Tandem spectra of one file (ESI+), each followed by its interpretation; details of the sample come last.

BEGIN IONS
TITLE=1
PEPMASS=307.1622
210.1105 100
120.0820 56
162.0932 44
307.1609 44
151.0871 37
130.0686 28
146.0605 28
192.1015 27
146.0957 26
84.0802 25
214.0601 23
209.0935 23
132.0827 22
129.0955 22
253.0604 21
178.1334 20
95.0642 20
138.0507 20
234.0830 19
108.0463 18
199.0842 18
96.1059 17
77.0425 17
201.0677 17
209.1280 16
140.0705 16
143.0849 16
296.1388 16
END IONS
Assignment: By mass alone: 84.0802 C5H10N+. tR 222 s.

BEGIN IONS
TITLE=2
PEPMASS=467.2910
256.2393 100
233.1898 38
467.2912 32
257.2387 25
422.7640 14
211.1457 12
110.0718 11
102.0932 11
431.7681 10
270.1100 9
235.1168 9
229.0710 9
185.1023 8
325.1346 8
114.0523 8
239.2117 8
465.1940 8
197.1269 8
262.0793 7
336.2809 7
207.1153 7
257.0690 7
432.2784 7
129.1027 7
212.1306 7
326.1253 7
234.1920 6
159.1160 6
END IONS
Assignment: By mass alone: 102.0932 C5H12NO+. tR 285 s.

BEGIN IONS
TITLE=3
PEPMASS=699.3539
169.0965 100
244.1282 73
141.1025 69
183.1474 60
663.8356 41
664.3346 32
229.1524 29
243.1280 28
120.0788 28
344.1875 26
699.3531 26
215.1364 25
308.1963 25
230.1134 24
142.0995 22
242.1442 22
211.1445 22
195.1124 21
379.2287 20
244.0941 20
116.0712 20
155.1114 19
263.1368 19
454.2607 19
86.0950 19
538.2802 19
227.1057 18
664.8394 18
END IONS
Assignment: By mass alone: 116.0712 C5H10NO2+, 86.0950 C5H12N+. tR 223 s.

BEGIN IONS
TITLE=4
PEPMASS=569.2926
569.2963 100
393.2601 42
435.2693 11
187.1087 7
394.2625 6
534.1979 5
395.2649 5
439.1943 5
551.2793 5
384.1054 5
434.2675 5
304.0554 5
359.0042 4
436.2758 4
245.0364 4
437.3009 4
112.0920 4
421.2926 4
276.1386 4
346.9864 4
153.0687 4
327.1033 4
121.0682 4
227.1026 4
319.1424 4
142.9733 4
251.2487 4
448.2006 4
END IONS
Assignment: Losses from the precursor: H2O to 551.2793, C6H8O6 to 393.2601. Tentative formulas, best first: C24H45N2O13+ (score 0.13, explains 83%). tR 360 s.

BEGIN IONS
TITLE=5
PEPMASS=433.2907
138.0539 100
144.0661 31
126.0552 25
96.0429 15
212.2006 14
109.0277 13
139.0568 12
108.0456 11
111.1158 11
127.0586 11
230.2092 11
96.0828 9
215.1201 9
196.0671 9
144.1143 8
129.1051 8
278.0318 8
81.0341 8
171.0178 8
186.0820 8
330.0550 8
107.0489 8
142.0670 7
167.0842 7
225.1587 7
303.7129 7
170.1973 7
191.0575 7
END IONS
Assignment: Losses from the precursor: C8H13NO5 to 230.2092. By mass alone: 111.1158 C8H15+. tR 309 s.

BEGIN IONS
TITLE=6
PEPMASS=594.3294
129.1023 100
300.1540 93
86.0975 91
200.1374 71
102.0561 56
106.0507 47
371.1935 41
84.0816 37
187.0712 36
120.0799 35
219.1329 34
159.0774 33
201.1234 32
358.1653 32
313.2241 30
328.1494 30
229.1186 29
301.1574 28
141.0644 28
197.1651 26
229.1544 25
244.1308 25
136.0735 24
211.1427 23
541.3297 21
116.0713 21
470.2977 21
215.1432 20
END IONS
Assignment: By mass alone: 116.0713 C5H10NO2+, 102.0561 C4H8NO2+, 86.0975 C5H12N+, 84.0816 C5H10N+. tR 256 s.

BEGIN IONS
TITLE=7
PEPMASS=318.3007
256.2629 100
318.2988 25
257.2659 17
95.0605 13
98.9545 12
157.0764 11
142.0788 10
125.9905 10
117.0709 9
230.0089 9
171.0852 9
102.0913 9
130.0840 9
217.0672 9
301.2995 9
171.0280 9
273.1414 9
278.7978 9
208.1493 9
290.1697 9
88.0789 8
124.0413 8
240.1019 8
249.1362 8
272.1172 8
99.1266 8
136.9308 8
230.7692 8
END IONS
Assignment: Best ion formula, uncertain: C18H40NO3+. tR 320 s.
Peak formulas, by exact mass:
m/z 102.0913 C5H12NO+
m/z 256.2629 C16H34NO+
m/z 318.2988 C18H40NO3+ precursor

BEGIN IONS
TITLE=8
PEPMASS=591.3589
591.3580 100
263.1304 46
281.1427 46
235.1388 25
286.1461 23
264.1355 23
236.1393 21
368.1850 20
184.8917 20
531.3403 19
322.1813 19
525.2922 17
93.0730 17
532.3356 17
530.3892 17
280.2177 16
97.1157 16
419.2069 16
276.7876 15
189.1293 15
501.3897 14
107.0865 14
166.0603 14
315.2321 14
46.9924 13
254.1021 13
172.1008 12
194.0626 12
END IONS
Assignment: Losses from the precursor: C2H4O2 to 531.3403. By mass alone: 107.0865 C8H11+. tR 527 s.

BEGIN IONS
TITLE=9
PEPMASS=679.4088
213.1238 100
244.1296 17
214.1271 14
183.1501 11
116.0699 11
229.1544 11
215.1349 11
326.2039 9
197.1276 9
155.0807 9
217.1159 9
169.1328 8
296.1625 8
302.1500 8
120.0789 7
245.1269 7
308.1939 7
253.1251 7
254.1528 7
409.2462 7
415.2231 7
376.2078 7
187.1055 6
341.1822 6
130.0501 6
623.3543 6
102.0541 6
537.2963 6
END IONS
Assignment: By mass alone: 116.0699 C5H10NO2+, 102.0541 C4H8NO2+. tR 242 s.

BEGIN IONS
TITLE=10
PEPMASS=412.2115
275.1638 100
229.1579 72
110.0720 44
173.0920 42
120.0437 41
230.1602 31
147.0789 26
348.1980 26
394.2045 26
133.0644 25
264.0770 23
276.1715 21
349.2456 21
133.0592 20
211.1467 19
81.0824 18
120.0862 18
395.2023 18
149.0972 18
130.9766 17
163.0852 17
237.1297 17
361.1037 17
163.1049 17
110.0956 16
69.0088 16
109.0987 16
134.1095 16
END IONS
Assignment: Best ion formula, uncertain: C24H30NO5+. tR 325 s.
Peak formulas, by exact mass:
m/z 110.0956 C7H12N+
m/z 120.0437 C7H6NO+
m/z 133.0644 C9H9O+
m/z 147.0789 C10H11O+
m/z 149.0972 C10H13O+
m/z 211.1467 C16H19+
m/z 229.1579 C16H21O+
m/z 237.1297 C17H17O+
m/z 275.1638 C17H23O3+
m/z 348.1980 C23H26NO2+
m/z 394.2045 C24H28NO4+

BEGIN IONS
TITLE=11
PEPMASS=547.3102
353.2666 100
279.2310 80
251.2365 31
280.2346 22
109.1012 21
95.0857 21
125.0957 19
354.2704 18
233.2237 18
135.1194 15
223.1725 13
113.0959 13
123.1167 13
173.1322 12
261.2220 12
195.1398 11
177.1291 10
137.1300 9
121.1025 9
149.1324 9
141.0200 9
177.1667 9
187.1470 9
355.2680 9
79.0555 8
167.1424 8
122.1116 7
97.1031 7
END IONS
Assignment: Best ion formula, uncertain: C27H47O11+. tR 360 s.
Peak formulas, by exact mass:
m/z 79.0555 C6H7+
m/z 95.0857 C7H11+
m/z 97.1031 C7H13+
m/z 109.1012 C8H13+
m/z 113.0959 C7H13O+
m/z 121.1025 C9H13+
m/z 123.1167 C9H15+
m/z 125.0957 C8H13O+
m/z 141.0200 C6H5O4+
m/z 149.1324 C11H17+
m/z 167.1424 C11H19O+
m/z 173.1322 C13H17+
m/z 177.1291 C12H17O+
m/z 187.1470 C14H19+
m/z 195.1398 C12H19O2+
m/z 251.2365 C17H31O+
m/z 261.2220 C18H29O+
m/z 279.2310 C18H31O2+
m/z 353.2666 C21H37O4+

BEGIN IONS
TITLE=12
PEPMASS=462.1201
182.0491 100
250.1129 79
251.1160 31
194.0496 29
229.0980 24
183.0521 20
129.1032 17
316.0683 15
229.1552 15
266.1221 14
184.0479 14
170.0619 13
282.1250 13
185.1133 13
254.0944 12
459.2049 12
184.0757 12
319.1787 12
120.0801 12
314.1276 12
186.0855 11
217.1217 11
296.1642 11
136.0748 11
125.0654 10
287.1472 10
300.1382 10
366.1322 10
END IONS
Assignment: Best ion formula, uncertain: C16H25N5O7PS+. tR 253 s.
Peak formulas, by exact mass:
m/z 120.0801 C8H10N+
m/z 129.1032 C6H13N2O+

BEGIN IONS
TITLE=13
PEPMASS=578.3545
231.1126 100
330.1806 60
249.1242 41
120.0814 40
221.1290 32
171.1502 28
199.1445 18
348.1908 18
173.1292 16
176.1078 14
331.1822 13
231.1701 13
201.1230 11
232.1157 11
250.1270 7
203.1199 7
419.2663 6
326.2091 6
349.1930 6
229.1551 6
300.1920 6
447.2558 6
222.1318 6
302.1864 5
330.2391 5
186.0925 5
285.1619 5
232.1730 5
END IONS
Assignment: Best ion formula, uncertain: C29H48N5O7+. tR 238 s.
Structure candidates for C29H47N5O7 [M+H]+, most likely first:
COC(=O)C(NC(=O)C(NC(=O)CCC(O)C(Cc1ccccc1)NC(=O)C(C)NC(=O)C(C)N)C(C)C)C(C)C, p=0.38
none of these, p=0.62
Peak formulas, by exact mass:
m/z 120.0814 C8H10N+
m/z 171.1502 C9H19N2O+
m/z 173.1292 C8H17N2O2+
m/z 176.1078 C11H14NO+
m/z 186.0925 C12H12NO+
m/z 199.1445 C10H19N2O2+
m/z 201.1230 C9H17N2O3+
m/z 203.1199 C12H15N2O+
m/z 221.1290 C12H17N2O2+
m/z 229.1551 C11H21N2O3+
m/z 231.1126 C13H15N2O2+
m/z 231.1701 C11H23N2O3+
m/z 249.1242 C13H17N2O3+
m/z 300.1920 C14H26N3O4+
m/z 302.1864 C17H24N3O2+
m/z 447.2558 C23H35N4O5+

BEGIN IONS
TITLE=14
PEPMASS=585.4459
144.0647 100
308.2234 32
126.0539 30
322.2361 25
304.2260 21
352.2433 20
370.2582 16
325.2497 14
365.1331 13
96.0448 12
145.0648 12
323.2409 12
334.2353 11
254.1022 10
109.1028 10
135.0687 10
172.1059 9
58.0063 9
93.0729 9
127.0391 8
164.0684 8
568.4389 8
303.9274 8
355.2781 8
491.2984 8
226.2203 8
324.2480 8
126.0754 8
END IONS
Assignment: By mass alone: 109.1028 C8H13+. tR 424 s.

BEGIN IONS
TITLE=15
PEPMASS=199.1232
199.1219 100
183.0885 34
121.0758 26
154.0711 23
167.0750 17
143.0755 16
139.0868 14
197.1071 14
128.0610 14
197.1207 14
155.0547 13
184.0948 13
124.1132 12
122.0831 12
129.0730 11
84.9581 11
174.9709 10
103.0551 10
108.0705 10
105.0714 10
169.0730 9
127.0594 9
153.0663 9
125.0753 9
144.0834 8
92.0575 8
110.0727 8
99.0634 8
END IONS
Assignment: Best ion formula, uncertain: C13H15N2+. tR 293 s.

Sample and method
Source given for the study: environmental samples
Mass spectrometer: maXis
Preparation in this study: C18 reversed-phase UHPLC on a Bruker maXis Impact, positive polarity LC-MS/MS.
Material: bacterial isolate
Setting: cave
Study: Cave Bacteria Metabolic Profiling
